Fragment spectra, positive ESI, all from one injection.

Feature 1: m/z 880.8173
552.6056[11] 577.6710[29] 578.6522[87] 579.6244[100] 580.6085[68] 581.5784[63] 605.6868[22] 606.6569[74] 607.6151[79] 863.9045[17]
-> Ion formula probably C55H108NO6+. What was isolated is the M+2 isotope of that ion. RT = 71.9 min

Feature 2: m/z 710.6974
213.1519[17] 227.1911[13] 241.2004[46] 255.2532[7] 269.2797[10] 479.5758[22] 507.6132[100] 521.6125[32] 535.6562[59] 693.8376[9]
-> Ion formula probably C45H92NO4+. This scan alone may not settle the call. RT = 71.8 min

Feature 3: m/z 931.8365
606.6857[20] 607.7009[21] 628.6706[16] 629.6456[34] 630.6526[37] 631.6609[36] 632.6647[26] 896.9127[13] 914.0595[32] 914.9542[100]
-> Ion formula C58H111N2O6+; adduct and structure open. Another ion of the same compound would help confirm this. RT = 71.7 min

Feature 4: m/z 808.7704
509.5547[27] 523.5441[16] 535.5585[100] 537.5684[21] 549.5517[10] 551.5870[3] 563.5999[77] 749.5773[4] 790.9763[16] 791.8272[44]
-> Ion formula probably C51H102NO5+. This scan alone may not settle the call. RT = 71.7 min

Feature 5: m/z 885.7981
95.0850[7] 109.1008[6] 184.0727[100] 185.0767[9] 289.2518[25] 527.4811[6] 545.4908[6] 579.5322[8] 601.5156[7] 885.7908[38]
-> Small ions: 109.1008 C8H13+, 95.0850 C7H11+. Formula: undetermined. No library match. RT = 71.7 min

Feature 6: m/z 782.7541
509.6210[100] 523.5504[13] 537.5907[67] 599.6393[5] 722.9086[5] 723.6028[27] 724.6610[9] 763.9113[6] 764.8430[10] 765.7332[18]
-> Ion formula probably C49H100NO5+. RT = 71.8 min

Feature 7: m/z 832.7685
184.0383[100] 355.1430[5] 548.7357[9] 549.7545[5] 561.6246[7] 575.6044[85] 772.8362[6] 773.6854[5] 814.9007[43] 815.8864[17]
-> Ion formula probably C53H102NO5+. This scan alone may not settle the call. RT = 71.7 min

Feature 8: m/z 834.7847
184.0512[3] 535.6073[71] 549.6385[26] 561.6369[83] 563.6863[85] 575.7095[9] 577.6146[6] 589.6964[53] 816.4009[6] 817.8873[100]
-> Ion formula C53H104NO5+; adduct and structure open. This scan alone may not settle the call. RT = 71.8 min

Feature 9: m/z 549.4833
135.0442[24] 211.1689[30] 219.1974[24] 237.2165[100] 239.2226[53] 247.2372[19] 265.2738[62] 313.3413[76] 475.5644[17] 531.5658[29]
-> Ion formula C35H65O4+; adduct and structure open. This scan alone may not settle the call. RT = 71.9 min

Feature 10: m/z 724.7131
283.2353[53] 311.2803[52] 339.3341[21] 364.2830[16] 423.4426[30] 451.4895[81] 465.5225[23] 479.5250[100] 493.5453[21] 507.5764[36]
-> Ion formula probably C46H94NO4+. This scan alone may not settle the call. RT = 72.0 min

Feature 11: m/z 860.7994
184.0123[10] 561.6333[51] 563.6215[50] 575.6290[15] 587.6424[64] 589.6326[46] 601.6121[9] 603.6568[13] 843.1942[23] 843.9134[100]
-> Ion formula probably C55H106NO5+. This scan alone may not settle the call. RT = 71.9 min

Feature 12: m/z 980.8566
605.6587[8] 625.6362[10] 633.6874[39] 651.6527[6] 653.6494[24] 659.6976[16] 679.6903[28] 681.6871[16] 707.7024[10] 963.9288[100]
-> Ion formula probably C63H114NO6+. This scan alone may not settle the call. RT = 72.0 min

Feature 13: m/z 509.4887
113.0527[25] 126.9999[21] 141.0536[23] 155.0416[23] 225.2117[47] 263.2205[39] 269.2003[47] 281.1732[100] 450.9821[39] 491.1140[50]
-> Ion formula probably C33H65O3+. This scan alone may not settle the call. Some main peaks are unassigned, so the spectrum may be mixed. RT = 71.8 min

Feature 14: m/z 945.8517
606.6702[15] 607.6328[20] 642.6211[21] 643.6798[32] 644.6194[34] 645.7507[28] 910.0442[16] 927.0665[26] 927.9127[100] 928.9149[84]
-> Ion formula probably C59H113N2O6+. Another ion of the same compound would help confirm this. RT = 72.0 min

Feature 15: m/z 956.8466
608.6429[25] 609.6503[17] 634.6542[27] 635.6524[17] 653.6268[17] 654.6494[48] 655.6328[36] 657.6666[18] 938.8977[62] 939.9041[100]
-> Ion formula probably C61H112NO6+. What was isolated is the M+2 isotope of that ion. RT = 72.0 min

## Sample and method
Species: Homo sapiens
Instrument: LTQ Orbitrap Velos
Sample metadata: method: lipidomics, positive mode; time: 7 hours; treatment: MERS-CoV delta16 mutant infection; material: Calu-3 2B4 cells
Dataset: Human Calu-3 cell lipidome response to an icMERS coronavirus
